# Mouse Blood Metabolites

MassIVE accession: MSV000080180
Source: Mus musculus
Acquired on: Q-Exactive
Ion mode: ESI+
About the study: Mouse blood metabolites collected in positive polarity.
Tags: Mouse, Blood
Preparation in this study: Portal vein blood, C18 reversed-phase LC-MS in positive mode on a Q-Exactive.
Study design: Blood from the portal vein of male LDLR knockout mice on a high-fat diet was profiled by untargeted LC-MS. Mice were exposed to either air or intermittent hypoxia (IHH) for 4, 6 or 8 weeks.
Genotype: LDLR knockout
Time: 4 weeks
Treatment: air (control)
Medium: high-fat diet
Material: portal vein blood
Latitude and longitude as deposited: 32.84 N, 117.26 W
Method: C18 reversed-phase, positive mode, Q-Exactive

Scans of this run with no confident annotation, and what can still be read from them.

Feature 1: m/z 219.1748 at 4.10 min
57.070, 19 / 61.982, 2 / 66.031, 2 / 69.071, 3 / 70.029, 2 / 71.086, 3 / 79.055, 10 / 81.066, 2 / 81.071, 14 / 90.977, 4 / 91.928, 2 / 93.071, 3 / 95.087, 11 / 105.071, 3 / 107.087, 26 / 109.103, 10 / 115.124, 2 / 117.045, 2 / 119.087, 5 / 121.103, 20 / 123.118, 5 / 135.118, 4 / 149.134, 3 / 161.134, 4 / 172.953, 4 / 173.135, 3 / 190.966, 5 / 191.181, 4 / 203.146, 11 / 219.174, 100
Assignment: Ion formula C15H23O+; adduct and structure open. A better scan would help confirm this.

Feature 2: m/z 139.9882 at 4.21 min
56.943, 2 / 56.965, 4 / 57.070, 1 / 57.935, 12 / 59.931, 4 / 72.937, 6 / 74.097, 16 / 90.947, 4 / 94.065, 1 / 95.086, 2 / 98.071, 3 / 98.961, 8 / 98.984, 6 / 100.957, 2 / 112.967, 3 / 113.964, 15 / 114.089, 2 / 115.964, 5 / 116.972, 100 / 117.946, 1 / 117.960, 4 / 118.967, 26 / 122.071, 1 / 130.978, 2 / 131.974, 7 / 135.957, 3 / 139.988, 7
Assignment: Reads as inorganic or metal-containing ion.

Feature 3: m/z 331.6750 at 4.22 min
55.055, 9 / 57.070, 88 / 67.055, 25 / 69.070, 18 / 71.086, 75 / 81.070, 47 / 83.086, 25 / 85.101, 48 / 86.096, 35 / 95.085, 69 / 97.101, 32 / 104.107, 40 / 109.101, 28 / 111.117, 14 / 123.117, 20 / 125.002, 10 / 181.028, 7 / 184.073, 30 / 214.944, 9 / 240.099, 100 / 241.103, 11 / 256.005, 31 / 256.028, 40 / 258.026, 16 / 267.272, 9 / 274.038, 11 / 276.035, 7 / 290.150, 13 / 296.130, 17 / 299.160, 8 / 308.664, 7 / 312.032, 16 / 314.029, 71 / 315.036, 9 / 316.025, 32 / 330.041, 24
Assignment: By mass alone: 123.117 C9H15+, 111.117 C8H15+, 109.101 C8H13+, 104.107 C5H14NO+, 97.101 C7H13+, 95.085 C7H11+, 86.096 C5H12N+, 85.101 C6H13+, 83.086 C6H11+, 81.070 C6H9+, 71.086 C5H11+, 69.070 C5H9+, 67.055 C5H7+, 57.070 C4H9+, 55.055 C4H7+. Often a marker: 104.107 (choline); isomers are possible.

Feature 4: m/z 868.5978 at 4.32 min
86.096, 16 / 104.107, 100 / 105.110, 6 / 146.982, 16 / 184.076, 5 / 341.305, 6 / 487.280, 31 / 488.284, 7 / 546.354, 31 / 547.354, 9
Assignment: By mass alone: 104.107 C5H14NO+, 86.096 C5H12N+. Often a marker: 104.107 (choline), 86.096 (leucine or isoleucine immonium); isomers are possible.

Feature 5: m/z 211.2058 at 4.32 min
55.055, 10 [C4H7+ (loss of C10H20O)] / 56.965, 16 / 57.070, 100 [C4H9+ (loss of C10H18O)] / 58.074, 4 / 60.045, 2 / 67.055, 27 [C5H7+ (loss of C9H20O)] / 69.070, 25 [C5H9+ (loss of C9H18O)] / 71.086, 76 [C5H11+ (loss of C9H16O)] / 72.090, 3 / 79.055, 3 / 81.070, 36 [C6H9+ (loss of C8H18O)] / 83.086, 16 [C6H11+ (loss of C8H16O)] / 85.101, 32 [C6H13+ (loss of C8H14O)] / 88.076, 12 / 91.055, 2 / 93.071, 4 / 95.085, 53 [C7H11+ (loss of C7H16O)] / 96.090, 3 / 97.102, 15 [C7H13+ (loss of C7H14O)] / 107.087, 2 / 109.101, 25 [C8H13+ (loss of C6H14O)] / 111.118, 3 / 119.958, 2 / 123.118, 7 / 125.972, 8 / 127.971, 8 / 130.048, 3 / 131.002, 15 / 134.050, 6 / 143.056, 10 / 148.971, 14 / 149.012, 80 / 167.023, 27 / 170.193, 8 / 195.079, 3 / 211.209, 3
Assignment: [M+H-H2O]+ of C14H28O2; a weak lead is Myristic acid, CCCCCCCCCCCCCC(=O)O or something close to it. Likely class: Fatty Acyls.
Ranked candidates for C14H28O2 [M+H-H2O]+: Myristic acid, CCCCCCCCCCCCCC(=O)O 0.32; 2-hydroxytetradecan-5-one, CCCCCCCCCC(=O)CCC(C)O 0.08; 1-hydroxytetradecan-4-one, CCCCCCCCCCC(=O)CCCO 0.05; other 0.55

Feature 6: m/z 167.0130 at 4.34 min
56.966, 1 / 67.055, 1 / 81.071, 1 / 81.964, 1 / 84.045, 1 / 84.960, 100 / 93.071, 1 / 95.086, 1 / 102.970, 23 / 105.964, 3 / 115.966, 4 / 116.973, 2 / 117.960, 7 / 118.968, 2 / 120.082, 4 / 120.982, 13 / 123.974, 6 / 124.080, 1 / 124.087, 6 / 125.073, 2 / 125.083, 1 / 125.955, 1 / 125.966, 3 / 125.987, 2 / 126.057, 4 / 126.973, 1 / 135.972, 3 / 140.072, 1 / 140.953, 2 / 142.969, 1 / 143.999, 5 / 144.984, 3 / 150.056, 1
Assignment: Reads as inorganic or metal-containing ion.

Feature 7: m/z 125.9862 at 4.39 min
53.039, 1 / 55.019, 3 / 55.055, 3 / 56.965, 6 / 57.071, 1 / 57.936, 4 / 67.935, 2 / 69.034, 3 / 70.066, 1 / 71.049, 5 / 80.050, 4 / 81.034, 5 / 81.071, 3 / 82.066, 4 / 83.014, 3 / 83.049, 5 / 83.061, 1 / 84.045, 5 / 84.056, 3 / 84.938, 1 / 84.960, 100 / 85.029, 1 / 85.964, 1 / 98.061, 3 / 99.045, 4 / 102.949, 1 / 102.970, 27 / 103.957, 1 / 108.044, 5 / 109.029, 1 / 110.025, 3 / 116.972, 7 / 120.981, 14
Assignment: Probably not a sample metabolite as such: calcium adduct ion, CaC3H4NO2+.

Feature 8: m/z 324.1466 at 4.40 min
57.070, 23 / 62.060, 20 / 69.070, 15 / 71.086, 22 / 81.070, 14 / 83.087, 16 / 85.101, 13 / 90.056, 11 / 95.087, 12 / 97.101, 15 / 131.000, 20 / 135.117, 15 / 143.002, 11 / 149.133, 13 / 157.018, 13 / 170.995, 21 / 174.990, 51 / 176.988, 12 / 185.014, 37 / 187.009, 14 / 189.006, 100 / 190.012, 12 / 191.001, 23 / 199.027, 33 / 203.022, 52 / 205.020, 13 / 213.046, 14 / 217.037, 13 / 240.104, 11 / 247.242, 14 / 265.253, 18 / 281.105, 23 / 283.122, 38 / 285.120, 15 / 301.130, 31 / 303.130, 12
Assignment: By mass alone: 149.133 C11H17+, 135.117 C10H15+, 97.101 C7H13+, 90.056 C3H8NO2+, 85.101 C6H13+, 83.087 C6H11+, 81.070 C6H9+, 71.086 C5H11+, 69.070 C5H9+, 62.060 C2H8NO+, 57.070 C4H9+.

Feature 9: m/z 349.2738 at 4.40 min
55.055, 2 / 57.071, 5 [C4H9+] / 62.061, 4 / 67.055, 3 [C5H7+] / 69.071, 4 [C5H9+] / 71.086, 8 [C5H11+] / 81.070, 7 [C6H9+] / 83.086, 2 [C6H11+] / 91.055, 1 / 93.071, 5 / 95.086, 7 [C7H11+] / 105.071, 4 / 107.087, 4 / 109.066, 6 / 109.102, 4 / 119.087, 5 / 121.103, 4 / 123.081, 23 [C8H11O+] / 123.118, 3 [C9H15+] / 124.085, 1 / 133.103, 4 / 135.118, 2 / 137.046, 6 / 137.098, 2 / 145.103, 2 / 147.119, 2 / 149.134, 2 / 179.143, 47 [C12H19O+ (loss of C10H18O2)] / 180.149, 7 / 195.118, 36 / 239.141, 22 / 293.210, 16 [C18H29O3+ (loss of C4H8)] / 294.214, 3 / 331.268, 4 / 332.270, 3 / 349.274, 100 [C22H37O3+ (precursor)]
Assignment: Ion formula probably C22H37O3+. A better scan would help confirm this.

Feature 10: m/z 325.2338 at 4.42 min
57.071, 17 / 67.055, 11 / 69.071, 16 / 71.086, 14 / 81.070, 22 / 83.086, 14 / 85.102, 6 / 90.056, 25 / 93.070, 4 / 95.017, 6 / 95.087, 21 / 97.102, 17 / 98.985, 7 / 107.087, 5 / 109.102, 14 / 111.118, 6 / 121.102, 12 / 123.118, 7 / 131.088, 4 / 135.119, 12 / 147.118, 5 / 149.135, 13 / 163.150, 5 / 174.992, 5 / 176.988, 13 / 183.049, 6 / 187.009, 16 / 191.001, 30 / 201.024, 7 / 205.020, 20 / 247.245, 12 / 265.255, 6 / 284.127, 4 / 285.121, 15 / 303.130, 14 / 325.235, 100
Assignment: Ion formula C17H34NaO4+; adduct and structure open. This ion alone may not settle the call.

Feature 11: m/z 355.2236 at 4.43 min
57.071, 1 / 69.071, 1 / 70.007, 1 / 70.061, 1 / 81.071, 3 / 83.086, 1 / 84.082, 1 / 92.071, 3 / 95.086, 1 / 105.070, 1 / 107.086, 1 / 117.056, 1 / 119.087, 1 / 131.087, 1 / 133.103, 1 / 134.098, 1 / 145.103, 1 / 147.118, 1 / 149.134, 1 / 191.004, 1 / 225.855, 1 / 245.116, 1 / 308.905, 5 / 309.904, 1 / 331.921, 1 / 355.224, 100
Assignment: By mass alone: 119.087 C9H11+, 107.086 C8H11+, 105.070 C8H9+, 95.086 C7H11+, 92.071 C3H10NO2+, 84.082 C5H10N+, 83.086 C6H11+, 81.071 C6H9+, 69.071 C5H9+, 57.071 C4H9+. Often a marker: 84.082 (lysine or pipecolate immonium); isomers are possible.

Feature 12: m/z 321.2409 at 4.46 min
55.055, 3 [C4H7+] / 57.070, 29 [C4H9+] / 67.055, 10 [C5H7+] / 69.071, 6 [C5H9+] / 71.086, 29 [C5H11+] / 79.055, 5 [C6H7+] / 81.070, 24 [C6H9+] / 82.074, 2 / 83.086, 5 [C6H11+] / 91.055, 6 [C7H7+] / 93.071, 5 [C7H9+] / 95.050, 2 [C6H7O+] / 95.086, 10 [C7H11+] / 97.102, 2 [C7H13+] / 105.071, 4 [C8H9+] / 107.087, 6 [C8H11+] / 109.102, 2 [C8H13+] / 119.087, 7 / 121.066, 7 / 121.102, 3 [C9H13+] / 123.119, 6 / 131.087, 2 / 135.117, 10 [C10H15+ (loss of C8H19NaO3)] / 141.128, 17 [C9H17O+ (loss of C9H17NaO2)] / 145.103, 9 / 147.081, 13 / 163.112, 40 [C11H15O+ (loss of C7H19NaO2)] / 164.116, 3 / 165.093, 5 / 193.162, 2 / 219.175, 15 [C15H23O+ (loss of C3H11NaO2)] / 240.103, 2 / 281.123, 2 / 299.134, 2 / 303.235, 3 / 321.239, 100 [C18H34NaO3+ (precursor)]
Assignment: C18H34NaO3+; most likely C18H34O3 as [M+Na]+. No structure assigned. Likely class: Fatty Acyls. This ion alone may not settle the call.

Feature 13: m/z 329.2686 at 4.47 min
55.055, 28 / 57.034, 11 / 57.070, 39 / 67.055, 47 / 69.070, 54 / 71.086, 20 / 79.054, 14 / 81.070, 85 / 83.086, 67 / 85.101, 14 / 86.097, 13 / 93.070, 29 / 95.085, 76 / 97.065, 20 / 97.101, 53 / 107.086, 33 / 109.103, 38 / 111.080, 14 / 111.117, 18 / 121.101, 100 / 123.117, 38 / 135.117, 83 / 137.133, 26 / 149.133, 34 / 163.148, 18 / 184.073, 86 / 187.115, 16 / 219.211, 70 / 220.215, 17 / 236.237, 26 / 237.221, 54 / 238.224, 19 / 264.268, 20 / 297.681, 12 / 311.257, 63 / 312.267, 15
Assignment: Losses from the precursor: H2O to 311.257. By mass alone: 137.133 C10H17+, 123.117 C9H15+, 121.101 C9H13+, 111.117 C8H15+, 107.086 C8H11+, 97.101 C7H13+, 95.085 C7H11+, 93.070 C7H9+, 86.097 C5H12N+, 85.101 C6H13+, 83.086 C6H11+, 81.070 C6H9+, 79.054 C6H7+, 71.086 C5H11+, 69.070 C5H9+, 67.055 C5H7+, 57.070 C4H9+, 57.034 C3H5O+, 55.055 C4H7+.

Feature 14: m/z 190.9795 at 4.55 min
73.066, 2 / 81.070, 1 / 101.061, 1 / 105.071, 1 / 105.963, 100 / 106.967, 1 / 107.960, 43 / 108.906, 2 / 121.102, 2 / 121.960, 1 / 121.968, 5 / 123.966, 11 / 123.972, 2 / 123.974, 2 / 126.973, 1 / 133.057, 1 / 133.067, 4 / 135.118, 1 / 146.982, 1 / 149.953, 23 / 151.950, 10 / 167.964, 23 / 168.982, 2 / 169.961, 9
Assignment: Reads as inorganic or metal-containing ion.

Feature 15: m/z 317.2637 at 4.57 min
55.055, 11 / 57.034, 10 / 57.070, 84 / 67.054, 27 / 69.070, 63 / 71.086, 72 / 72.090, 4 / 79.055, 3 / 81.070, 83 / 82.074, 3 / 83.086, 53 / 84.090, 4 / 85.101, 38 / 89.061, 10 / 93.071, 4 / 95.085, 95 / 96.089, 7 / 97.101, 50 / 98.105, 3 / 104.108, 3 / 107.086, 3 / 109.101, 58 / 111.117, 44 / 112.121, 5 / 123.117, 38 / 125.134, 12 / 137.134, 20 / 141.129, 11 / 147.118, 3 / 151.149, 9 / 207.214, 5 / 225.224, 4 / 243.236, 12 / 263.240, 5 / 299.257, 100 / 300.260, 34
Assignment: By mass alone: 111.117 C8H15+, 109.101 C8H13+, 97.101 C7H13+, 95.085 C7H11+, 89.061 C4H9O2+, 85.101 C6H13+, 83.086 C6H11+, 81.070 C6H9+, 71.086 C5H11+, 69.070 C5H9+, 67.054 C5H7+, 57.070 C4H9+, 57.034 C3H5O+, 55.055 C4H7+.

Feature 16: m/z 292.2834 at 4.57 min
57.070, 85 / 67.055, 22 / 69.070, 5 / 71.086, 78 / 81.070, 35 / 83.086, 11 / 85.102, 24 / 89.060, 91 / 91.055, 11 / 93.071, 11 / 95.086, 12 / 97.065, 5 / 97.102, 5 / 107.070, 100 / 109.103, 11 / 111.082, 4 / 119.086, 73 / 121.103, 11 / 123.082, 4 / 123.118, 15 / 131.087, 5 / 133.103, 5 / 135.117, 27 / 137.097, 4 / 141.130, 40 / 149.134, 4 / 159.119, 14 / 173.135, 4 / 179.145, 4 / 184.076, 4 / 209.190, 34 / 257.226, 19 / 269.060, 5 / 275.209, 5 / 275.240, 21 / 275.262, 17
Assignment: By mass alone: 107.070 C4H11O3+, 91.055 C7H7+, 89.060 C4H9O2+, 85.102 C6H13+, 83.086 C6H11+, 81.070 C6H9+, 71.086 C5H11+, 69.070 C5H9+, 67.055 C5H7+, 57.070 C4H9+. Often a marker: 89.060 (polyethylene glycol unit); isomers are possible. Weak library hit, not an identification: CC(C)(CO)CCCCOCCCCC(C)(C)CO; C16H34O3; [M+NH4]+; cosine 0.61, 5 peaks.
